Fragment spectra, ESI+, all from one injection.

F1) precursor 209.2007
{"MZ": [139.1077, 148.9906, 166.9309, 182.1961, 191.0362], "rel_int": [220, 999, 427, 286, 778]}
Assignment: Composition C13H25N2+; not identified further. A better scan would help confirm this. Some main peaks are unassigned, so the spectrum may be mixed. tR 1676 s.

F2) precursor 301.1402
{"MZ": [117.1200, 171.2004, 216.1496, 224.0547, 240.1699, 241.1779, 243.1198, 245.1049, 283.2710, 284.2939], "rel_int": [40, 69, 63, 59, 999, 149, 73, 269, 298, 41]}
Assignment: Composition C16H22NaO4+; not identified further. Another ion of the same compound would help confirm this. tR 1678 s.

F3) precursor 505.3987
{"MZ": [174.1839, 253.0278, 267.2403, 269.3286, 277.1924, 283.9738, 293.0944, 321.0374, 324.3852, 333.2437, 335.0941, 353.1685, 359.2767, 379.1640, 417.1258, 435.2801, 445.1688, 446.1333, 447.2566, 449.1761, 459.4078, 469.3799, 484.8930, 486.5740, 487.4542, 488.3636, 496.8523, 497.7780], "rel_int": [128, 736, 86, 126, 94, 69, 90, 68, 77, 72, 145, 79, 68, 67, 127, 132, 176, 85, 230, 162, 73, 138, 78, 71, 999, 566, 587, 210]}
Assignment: Tentative composition C30H53N2O4+. A better scan would help confirm this. tR 1679 s.

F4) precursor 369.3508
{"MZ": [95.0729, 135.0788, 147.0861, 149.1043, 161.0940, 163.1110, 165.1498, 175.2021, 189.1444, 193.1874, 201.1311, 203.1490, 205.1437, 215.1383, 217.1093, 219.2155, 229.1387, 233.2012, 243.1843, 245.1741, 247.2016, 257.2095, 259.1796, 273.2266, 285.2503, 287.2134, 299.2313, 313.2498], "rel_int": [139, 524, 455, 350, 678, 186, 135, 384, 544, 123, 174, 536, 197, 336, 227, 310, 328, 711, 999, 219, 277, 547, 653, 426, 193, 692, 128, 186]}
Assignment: Composition C27H45+; not identified further. A better scan would help confirm this. Some main peaks are unassigned, so the spectrum may be mixed. tR 1683 s.

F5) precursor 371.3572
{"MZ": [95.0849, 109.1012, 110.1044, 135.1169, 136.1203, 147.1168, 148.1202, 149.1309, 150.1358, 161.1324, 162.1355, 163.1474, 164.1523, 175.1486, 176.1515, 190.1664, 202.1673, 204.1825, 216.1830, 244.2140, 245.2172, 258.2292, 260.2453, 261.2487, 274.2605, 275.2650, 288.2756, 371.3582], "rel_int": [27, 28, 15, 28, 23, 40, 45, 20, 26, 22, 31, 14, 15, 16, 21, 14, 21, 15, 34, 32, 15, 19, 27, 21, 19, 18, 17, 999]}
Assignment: Low-mass fragments fit 161.1324 C12H17+, 147.1168 C11H15+, 135.1169 C10H15+, 109.1012 C8H13+. No formula scored well. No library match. tR 1684 s.

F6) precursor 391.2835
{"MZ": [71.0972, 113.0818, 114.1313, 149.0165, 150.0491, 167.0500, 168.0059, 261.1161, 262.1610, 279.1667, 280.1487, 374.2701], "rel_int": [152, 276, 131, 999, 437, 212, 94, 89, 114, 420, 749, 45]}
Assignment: Tentative composition C24H39O4+. A better scan would help confirm this. Some main peaks are unassigned, so the spectrum may be mixed. tR 1689 s.

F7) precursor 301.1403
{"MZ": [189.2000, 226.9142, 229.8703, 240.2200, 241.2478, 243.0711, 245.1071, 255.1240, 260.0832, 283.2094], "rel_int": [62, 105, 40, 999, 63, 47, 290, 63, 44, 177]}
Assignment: Composition C16H22NaO4+; not identified further. Another ion of the same compound would help confirm this. tR 1691 s.

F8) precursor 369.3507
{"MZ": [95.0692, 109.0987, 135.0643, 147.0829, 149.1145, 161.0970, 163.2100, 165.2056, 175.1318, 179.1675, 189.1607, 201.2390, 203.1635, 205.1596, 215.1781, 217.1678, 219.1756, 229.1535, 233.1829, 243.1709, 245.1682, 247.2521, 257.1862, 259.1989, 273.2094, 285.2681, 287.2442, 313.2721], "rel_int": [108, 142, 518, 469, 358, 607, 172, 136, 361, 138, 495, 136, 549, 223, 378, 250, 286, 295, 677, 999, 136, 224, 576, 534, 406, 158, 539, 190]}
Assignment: Composition C27H45+; not identified further. A better scan would help confirm this. Some main peaks are unassigned, so the spectrum may be mixed. tR 1693 s.

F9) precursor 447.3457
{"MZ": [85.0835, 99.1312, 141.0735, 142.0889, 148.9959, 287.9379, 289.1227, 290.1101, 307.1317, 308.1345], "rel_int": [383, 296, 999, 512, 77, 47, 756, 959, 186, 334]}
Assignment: Tentative composition C28H47O4+. A better scan would help confirm this. Some main peaks are unassigned, so the spectrum may be mixed. tR 1693 s.

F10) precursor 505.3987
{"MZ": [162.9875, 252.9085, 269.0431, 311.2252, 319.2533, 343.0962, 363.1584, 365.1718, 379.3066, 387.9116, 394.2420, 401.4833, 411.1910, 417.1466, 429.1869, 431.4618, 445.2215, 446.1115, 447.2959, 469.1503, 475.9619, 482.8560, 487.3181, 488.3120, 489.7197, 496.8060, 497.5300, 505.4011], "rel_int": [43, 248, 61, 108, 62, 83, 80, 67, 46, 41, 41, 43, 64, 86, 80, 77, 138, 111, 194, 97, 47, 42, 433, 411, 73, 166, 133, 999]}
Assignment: Tentative composition C30H53N2O4+. A better scan would help confirm this. Some main peaks are unassigned, so the spectrum may be mixed. tR 1693 s.

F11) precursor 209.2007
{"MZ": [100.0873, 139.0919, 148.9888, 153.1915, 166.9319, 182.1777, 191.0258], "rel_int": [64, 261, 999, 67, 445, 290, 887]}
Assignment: Composition C13H25N2+; not identified further. A better scan would help confirm this. Some main peaks are unassigned, so the spectrum may be mixed. tR 1696 s.

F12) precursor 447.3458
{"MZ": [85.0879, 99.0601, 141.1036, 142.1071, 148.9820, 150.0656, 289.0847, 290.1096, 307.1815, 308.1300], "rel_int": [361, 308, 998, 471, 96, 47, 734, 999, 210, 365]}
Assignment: Tentative composition C28H47O4+. A better scan would help confirm this. Some main peaks are unassigned, so the spectrum may be mixed. tR 1703 s.

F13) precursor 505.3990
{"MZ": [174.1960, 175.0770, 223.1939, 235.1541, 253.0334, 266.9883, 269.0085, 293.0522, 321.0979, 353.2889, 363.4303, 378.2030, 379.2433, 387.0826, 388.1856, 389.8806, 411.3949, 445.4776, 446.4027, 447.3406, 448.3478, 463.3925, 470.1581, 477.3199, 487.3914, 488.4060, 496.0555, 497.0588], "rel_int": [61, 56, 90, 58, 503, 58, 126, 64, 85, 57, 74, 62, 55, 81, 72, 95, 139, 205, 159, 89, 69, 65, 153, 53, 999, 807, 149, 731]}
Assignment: Tentative composition C30H53N2O4+. tR 1705 s.

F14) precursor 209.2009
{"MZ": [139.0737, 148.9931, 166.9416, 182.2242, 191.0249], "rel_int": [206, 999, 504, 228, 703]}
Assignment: Composition C13H25N2+; not identified further. A better scan would help confirm this. Some main peaks are unassigned, so the spectrum may be mixed. tR 1706 s.

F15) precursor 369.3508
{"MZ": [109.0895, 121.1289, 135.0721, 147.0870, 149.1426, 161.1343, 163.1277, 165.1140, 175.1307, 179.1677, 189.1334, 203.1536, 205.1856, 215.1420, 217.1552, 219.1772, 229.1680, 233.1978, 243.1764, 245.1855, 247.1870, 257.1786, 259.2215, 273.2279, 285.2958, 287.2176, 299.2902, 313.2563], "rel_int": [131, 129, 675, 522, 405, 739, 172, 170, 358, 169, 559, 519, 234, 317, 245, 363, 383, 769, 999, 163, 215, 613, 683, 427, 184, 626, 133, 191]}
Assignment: Tentative composition C27H45+. A better scan would help confirm this. Some main peaks are unassigned, so the spectrum may be mixed. tR 1710 s.

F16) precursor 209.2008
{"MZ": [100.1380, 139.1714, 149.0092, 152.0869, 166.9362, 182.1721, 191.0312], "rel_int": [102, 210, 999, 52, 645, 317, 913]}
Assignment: Composition C13H25N2+; not identified further. A better scan would help confirm this. Some main peaks are unassigned, so the spectrum may be mixed. tR 1714 s.

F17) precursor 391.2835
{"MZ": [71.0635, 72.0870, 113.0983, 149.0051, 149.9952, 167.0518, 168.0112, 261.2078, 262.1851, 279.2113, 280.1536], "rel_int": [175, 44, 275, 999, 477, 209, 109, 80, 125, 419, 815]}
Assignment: Tentative composition C24H39O4+. Some main peaks are unassigned, so the spectrum may be mixed. tR 1715 s.

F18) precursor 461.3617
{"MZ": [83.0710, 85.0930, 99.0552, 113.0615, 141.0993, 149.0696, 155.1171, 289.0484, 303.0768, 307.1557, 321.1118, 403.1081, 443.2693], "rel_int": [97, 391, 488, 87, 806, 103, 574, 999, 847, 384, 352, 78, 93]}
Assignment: Tentative composition C29H49O4+. A better scan would help confirm this. Some main peaks are unassigned, so the spectrum may be mixed. tR 1719 s.

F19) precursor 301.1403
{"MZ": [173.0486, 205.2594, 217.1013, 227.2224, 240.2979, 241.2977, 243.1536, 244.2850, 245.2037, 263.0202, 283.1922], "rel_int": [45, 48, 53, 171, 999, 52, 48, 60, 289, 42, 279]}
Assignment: Tentative composition C16H22NaO4+. A better scan would help confirm this. tR 1721 s.

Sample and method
Acquired on: LTQ Velos ETD
Method: lipidomics LC-MS/MS positive mode
Run type: pooled QC
Study: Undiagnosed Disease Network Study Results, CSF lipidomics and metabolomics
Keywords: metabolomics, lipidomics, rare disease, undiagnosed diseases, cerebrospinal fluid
